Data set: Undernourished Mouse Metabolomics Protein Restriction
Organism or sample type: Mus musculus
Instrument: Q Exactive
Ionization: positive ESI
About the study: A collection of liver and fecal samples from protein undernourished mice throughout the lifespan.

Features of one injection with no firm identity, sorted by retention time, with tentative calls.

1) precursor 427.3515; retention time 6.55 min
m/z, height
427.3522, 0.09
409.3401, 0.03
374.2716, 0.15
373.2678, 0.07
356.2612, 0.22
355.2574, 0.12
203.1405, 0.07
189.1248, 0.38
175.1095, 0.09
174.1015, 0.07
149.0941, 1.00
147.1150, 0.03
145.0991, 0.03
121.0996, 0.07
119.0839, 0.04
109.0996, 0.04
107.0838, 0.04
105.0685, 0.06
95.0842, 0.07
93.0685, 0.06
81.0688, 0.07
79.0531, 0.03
Composition C24H47N2O4+; not identified further. This scan alone may not settle the call. Much of the strong signal is not assigned to this ion.

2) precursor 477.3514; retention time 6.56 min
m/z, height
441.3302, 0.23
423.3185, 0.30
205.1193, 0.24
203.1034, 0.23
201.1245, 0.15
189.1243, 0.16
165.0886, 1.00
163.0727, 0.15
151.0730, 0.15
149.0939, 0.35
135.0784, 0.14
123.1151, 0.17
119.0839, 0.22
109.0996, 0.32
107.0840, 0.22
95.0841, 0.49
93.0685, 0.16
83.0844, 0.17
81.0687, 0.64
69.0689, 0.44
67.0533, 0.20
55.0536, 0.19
Mass differences fit 2 H2O to 441.3302, 3 H2O to 423.3185. Low-mass fragments fit 55.0536 C4H7+.

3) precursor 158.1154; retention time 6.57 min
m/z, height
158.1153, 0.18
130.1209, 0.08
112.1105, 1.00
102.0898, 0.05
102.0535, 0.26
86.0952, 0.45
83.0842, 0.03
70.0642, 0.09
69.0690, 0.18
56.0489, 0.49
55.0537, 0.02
Mass differences fit CH2O2 to 112.1105, C4H8 to 102.0535. Low-mass fragments fit 56.0489 C3H6N+.

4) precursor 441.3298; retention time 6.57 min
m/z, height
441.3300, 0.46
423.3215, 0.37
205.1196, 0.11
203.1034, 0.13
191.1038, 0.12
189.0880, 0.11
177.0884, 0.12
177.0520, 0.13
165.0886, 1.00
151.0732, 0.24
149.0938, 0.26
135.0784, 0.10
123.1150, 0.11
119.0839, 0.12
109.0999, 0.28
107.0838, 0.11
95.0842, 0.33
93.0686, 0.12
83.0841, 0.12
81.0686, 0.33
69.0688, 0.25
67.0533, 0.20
Unknown.

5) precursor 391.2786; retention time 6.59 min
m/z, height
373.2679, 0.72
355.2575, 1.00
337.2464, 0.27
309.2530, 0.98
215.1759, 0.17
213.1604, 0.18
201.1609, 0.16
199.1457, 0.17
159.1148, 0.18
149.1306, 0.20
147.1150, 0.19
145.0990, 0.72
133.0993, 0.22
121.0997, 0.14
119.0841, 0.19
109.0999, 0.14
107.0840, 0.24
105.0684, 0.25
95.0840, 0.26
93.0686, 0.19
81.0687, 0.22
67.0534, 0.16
Mass differences fit H2O to 373.2679, 2 H2O to 355.2575, 3 H2O to 337.2464. Low-mass fragments fit 67.0534 C5H7+. Tentative formulas, best first: C19H39N2O6+ 0.25.

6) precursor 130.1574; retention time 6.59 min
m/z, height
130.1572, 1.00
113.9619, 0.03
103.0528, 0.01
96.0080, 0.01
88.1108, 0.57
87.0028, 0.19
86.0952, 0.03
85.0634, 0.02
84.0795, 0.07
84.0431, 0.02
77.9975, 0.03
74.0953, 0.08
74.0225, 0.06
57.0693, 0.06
Mass differences fit C3H6 to 88.1108, C4H8 to 74.0953. Low-mass fragments fit 57.0693 C4H9+.

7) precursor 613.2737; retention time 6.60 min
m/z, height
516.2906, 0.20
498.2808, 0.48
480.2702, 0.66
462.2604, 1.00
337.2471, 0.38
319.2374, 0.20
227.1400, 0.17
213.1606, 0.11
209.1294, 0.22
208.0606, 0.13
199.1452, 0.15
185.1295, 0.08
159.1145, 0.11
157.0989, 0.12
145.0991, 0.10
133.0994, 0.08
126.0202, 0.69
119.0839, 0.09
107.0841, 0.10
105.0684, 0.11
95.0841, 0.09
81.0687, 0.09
Tentative composition C26H47N2O10S2+. What was isolated is the M+2 isotope of that ion. Confidence 0.58.

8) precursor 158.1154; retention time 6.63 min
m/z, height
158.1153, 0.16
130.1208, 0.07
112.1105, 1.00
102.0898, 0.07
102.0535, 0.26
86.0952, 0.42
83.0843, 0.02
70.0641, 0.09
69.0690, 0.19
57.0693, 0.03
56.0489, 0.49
Mass differences fit CH2O2 to 112.1105, C4H8 to 102.0535. Low-mass fragments fit 56.0489 C3H6N+.

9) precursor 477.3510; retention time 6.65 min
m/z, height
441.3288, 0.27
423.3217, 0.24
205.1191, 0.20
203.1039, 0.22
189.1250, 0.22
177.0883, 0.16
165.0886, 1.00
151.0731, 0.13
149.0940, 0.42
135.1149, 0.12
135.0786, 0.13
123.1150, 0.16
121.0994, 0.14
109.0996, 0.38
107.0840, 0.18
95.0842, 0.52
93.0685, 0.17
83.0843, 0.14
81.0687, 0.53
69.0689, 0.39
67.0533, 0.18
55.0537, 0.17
Mass differences fit 2 H2O to 441.3288. Low-mass fragments fit 55.0537 C4H7+.

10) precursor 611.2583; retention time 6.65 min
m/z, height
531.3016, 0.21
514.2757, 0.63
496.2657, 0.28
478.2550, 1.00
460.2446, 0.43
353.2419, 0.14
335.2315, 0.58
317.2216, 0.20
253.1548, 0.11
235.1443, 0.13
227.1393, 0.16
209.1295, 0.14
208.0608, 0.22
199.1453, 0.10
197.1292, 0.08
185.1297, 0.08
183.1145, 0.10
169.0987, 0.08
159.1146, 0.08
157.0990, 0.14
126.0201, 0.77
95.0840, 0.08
Mass differences fit SO3 to 531.3016.

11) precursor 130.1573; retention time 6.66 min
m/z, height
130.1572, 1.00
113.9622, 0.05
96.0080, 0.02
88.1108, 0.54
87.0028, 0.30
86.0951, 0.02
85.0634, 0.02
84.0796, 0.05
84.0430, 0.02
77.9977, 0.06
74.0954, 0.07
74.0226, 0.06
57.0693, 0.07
Mass differences fit C3H6 to 88.1108, C4H8 to 74.0954. Low-mass fragments fit 57.0693 C4H9+.

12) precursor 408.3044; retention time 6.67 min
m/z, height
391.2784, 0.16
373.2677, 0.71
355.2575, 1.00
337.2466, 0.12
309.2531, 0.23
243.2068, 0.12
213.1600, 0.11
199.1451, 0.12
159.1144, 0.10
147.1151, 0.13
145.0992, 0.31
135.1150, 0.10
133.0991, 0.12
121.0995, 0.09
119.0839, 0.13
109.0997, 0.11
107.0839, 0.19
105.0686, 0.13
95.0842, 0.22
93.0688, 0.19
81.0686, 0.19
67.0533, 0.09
Mass differences fit NH3 to 391.2784, H2O + NH3 to 373.2677.

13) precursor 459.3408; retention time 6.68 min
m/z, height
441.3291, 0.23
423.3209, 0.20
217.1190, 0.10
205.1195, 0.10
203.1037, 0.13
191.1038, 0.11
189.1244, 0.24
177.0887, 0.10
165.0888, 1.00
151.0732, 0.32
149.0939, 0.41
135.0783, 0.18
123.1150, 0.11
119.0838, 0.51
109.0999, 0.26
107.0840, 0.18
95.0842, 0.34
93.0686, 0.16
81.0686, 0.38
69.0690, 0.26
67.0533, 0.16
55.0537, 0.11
Mass differences fit H2O to 441.3291. Low-mass fragments fit 55.0537 C4H7+.

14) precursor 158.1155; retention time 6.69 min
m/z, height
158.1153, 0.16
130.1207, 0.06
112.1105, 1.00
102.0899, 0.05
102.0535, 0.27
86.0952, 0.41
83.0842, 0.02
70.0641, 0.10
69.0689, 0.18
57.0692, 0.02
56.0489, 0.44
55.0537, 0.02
Mass differences fit CH2O2 to 112.1105, C4H8 to 102.0535. Low-mass fragments fit 56.0489 C3H6N+.

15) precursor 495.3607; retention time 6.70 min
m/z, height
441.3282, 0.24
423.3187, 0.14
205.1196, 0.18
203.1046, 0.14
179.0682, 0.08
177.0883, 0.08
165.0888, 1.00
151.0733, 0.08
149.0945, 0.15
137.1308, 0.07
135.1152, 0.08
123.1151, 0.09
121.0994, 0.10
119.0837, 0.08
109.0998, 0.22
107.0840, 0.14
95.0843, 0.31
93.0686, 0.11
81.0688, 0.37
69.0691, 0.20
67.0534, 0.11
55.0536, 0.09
Mass differences fit 3 H2O to 441.3282. Low-mass fragments fit 69.0691 C5H9+, 55.0536 C4H7+.

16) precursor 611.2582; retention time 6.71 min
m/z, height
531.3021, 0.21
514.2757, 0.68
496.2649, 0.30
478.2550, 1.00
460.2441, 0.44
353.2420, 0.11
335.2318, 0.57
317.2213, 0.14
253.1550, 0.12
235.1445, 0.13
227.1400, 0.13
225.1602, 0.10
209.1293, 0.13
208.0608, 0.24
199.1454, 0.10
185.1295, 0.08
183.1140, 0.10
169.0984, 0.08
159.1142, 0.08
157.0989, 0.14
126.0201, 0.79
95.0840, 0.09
Mass differences fit SO3 to 531.3021.

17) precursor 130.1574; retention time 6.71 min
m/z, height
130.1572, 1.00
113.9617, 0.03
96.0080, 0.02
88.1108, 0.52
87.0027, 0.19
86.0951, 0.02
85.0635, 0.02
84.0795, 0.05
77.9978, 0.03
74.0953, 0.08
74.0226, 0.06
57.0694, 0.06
Mass differences fit C3H6 to 88.1108, C4H8 to 74.0953. Low-mass fragments fit 57.0694 C4H9+.

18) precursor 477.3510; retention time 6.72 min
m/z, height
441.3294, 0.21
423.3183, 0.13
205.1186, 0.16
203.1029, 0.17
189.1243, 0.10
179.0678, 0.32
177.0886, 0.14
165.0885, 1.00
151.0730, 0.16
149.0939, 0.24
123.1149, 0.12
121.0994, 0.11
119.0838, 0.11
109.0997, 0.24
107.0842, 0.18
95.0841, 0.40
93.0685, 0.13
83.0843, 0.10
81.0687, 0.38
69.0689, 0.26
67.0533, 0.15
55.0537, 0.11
Mass differences fit 2 H2O to 441.3294, 3 H2O to 423.3183. Low-mass fragments fit 55.0537 C4H7+.

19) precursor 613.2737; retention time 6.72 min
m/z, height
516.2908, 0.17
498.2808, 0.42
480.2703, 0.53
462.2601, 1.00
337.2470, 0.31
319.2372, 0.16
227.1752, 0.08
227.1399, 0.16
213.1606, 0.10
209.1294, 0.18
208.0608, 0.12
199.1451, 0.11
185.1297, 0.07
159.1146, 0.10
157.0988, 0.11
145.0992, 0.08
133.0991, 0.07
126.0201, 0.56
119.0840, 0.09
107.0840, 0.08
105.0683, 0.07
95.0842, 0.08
Tentative composition C26H47N2O10S2+. What was isolated is the M+2 isotope of that ion. Confidence 0.55.

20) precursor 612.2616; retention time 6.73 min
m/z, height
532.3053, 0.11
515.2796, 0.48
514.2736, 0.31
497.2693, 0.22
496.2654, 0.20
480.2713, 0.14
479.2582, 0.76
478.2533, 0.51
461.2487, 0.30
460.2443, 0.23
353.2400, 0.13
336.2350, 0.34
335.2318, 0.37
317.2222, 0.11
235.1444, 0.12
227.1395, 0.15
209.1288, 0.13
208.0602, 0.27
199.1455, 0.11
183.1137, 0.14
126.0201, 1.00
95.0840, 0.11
Mass differences fit SO3 to 532.3053.

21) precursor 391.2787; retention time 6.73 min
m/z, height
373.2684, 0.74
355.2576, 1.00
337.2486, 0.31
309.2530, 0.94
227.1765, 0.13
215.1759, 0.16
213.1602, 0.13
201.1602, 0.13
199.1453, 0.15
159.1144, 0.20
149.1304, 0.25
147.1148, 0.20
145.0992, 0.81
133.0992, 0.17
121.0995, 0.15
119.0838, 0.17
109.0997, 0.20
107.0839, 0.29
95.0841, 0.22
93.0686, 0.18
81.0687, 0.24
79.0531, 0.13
Mass differences fit H2O to 373.2684, 2 H2O to 355.2576.

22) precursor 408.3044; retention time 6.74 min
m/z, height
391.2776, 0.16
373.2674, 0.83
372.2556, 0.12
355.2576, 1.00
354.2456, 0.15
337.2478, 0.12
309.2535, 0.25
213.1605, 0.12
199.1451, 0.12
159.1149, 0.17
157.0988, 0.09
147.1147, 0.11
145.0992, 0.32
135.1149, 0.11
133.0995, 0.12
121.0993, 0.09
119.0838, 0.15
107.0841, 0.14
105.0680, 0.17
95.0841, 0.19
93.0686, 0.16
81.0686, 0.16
Mass differences fit NH3 to 391.2776, H2O + NH3 to 373.2674.
